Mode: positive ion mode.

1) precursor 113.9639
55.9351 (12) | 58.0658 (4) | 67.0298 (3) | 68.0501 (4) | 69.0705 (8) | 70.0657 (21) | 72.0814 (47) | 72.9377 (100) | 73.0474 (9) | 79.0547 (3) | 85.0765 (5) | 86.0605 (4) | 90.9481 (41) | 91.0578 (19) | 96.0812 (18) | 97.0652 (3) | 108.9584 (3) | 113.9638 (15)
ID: Likely iron adduct ion: FeC2H4NO+. A better scan would help confirm this. Elutes at 65 s.

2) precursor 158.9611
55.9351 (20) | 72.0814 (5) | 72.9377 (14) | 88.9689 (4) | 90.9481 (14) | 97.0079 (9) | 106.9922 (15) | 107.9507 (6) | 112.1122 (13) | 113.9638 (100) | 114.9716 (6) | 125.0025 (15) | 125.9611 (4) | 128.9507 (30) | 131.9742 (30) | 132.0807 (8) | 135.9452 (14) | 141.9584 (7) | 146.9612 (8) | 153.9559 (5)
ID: Reads as inorganic or metal-containing ion. Elutes at 64 s.

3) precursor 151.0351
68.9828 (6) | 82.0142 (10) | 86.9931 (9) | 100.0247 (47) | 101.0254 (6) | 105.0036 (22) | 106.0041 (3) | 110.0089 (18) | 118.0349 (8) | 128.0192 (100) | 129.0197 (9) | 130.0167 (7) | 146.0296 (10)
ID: Likely magnesium adduct ion: MgC5H7N2O2+. Elutes at 57 s.

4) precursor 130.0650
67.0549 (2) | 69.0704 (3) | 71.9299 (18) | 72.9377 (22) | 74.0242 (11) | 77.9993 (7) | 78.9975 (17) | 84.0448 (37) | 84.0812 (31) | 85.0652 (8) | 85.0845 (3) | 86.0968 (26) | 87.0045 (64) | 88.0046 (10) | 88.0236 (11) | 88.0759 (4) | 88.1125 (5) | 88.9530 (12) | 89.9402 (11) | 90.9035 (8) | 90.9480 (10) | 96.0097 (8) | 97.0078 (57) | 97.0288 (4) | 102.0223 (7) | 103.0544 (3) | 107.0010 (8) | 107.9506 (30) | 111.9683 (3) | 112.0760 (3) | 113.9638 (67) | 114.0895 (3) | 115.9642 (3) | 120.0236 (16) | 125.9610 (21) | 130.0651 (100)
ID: Best ion formula, uncertain: C9H8N+. May be an in-source fragment. Some main peaks are unassigned, so the spectrum may be mixed. Elutes at 58 s.

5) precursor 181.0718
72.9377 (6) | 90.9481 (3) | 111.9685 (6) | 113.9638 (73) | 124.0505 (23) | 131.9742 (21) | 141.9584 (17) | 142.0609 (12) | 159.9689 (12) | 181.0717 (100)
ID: Ion formula C7H9N4O2+; adduct and structure open. Elutes at 56 s.

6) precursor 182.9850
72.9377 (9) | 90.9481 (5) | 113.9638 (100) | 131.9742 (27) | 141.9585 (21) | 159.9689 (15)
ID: Reads as inorganic or metal-containing ion. Elutes at 65 s.

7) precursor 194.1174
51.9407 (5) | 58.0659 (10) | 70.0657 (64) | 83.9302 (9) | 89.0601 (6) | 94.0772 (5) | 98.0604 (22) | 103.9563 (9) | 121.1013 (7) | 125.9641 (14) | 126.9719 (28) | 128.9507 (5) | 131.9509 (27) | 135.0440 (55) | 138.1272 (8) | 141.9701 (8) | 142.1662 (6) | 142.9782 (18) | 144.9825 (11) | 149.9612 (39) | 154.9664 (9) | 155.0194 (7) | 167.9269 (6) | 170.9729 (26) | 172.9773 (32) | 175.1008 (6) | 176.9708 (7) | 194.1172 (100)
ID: Ion formula C11H16NO2+; adduct and structure open. A better scan would help confirm this. Elutes at 52 s.

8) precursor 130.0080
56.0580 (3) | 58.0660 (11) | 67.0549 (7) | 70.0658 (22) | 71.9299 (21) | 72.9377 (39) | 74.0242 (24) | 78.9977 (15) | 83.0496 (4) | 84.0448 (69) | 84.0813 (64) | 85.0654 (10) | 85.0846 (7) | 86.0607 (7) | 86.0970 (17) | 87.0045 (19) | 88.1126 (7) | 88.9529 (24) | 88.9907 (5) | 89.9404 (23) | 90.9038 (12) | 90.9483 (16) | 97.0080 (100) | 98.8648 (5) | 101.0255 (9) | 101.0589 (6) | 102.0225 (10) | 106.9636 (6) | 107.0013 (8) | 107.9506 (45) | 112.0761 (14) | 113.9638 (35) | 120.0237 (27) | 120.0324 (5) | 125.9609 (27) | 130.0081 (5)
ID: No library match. No confident formula. Elutes at 49 s.

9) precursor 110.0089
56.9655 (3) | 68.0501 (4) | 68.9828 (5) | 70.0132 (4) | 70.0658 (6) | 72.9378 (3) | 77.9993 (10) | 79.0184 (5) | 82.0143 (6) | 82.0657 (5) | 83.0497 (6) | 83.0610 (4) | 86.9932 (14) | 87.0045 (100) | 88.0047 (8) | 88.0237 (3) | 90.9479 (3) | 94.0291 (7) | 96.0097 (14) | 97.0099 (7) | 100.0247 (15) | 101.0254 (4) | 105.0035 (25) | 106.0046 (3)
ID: Likely magnesium adduct ion: MgC3H4NO2+. Elutes at 50 s.

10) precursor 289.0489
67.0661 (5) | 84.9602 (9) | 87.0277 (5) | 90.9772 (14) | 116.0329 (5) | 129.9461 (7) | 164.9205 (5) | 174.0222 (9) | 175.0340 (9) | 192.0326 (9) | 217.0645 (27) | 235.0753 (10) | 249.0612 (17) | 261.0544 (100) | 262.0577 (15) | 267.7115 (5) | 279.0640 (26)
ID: Fragment formulas: 261.0544 C17H9O3+, 217.0645 C16H9O+. Best ion formula, uncertain: C18H9O4+. Elutes at 61 s.

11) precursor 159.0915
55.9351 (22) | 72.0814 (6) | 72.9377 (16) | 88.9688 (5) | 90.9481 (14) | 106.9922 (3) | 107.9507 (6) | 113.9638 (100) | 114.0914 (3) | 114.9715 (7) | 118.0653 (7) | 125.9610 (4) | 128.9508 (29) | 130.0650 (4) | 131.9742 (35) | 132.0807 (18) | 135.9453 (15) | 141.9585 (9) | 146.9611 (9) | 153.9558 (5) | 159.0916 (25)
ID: Best ion formula, uncertain: C10H11N2+. Some main peaks are unassigned, so the spectrum may be mixed. Elutes at 62 s.

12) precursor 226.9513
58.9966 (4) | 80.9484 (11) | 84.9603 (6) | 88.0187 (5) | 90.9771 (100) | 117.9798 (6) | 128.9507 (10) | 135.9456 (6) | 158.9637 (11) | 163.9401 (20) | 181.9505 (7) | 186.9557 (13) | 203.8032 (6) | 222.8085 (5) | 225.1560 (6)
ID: Reads as inorganic or metal-containing ion. Elutes at 51 s.

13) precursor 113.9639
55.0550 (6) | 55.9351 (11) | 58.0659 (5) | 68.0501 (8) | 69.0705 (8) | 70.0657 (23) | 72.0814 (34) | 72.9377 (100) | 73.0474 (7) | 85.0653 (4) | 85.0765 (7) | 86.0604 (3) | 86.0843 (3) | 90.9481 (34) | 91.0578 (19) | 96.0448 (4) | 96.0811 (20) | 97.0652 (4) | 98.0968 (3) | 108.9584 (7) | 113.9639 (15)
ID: Likely iron adduct ion: FeC2H4NO+. A better scan would help confirm this. Elutes at 44 s.

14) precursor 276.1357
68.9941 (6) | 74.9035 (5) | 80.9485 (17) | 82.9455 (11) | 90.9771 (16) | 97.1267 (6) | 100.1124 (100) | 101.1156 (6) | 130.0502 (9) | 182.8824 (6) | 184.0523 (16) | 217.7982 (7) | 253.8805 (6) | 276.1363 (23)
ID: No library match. No confident formula. Low-mass fragments fit 130.0502 C5H8NO3+, 100.1124 C6H14N+. Elutes at 48 s.

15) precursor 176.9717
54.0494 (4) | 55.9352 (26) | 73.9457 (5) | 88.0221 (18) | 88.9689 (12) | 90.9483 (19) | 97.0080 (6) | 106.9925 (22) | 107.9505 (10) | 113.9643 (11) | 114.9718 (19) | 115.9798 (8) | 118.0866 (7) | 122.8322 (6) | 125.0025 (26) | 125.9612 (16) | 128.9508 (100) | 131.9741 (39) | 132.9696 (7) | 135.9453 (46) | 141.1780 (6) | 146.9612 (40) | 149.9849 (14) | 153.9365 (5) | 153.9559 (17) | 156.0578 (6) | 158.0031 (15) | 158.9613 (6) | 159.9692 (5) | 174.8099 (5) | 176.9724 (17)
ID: Reads as inorganic or metal-containing ion. Elutes at 45 s.

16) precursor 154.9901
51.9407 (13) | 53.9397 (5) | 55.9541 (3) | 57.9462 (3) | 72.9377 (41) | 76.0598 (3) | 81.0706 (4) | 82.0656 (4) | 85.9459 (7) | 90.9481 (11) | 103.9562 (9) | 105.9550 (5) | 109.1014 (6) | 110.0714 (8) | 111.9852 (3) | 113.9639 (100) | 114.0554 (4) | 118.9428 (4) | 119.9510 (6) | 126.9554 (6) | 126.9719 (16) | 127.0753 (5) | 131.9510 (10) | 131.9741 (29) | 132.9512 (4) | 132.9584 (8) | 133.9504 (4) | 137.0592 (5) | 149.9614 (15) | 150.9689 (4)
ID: Reads as inorganic or metal-containing ion. Elutes at 53 s.

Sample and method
Organism or sample type: Homo sapiens
MS platform: Q Exactive
Material: blood plasma
Data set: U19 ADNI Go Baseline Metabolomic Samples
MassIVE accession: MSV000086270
